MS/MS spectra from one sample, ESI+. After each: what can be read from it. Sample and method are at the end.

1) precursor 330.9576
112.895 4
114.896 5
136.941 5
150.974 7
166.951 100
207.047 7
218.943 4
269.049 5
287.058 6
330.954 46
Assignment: Reads as inorganic or metal-containing ion. Observed at 0.4 min.

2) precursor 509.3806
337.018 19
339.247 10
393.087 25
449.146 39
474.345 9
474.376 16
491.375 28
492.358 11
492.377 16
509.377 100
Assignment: Precursor loses NH3 to 492.358, H2O + NH3 to 474.345. No formula scored well. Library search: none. Observed at 1.0 min.

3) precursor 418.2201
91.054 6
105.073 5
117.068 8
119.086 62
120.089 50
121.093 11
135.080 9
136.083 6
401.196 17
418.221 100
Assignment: Precursor loses NH3 to 401.196. Small ions: 119.086 C9H11+, 91.054 C7H7+. No formula scored well. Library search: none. Observed at 0.6 min.

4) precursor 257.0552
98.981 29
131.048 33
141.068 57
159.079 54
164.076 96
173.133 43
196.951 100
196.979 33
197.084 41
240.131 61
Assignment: Precursor loses H3PO4 to 159.079. No formula scored well. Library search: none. Observed at 0.5 min.

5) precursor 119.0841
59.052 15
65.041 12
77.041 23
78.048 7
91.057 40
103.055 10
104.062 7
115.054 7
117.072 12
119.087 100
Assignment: No formula scored well. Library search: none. Observed at 0.8 min.

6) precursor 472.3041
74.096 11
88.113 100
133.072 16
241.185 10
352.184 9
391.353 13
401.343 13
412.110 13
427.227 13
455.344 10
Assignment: Small ions: 88.113 C5H14N+, 74.096 C4H12N+. No formula scored well. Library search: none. Observed at 1.0 min.

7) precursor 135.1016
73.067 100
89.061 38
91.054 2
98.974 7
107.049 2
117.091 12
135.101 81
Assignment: Tentative composition C6H15O3+. The call may need more than this one scan. Observed at 0.3 min.

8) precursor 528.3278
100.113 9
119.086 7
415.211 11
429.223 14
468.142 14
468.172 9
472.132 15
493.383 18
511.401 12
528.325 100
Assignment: Small ions: 119.086 C9H11+, 100.113 C6H14N+. No formula scored well. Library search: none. Observed at 0.9 min.

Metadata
Source given for the study: Homo sapiens
Study: Metabolomics Workbench ST000708 - GNPS - Metabolic effects of weight reduction of very low energy diet vs dietary counseling
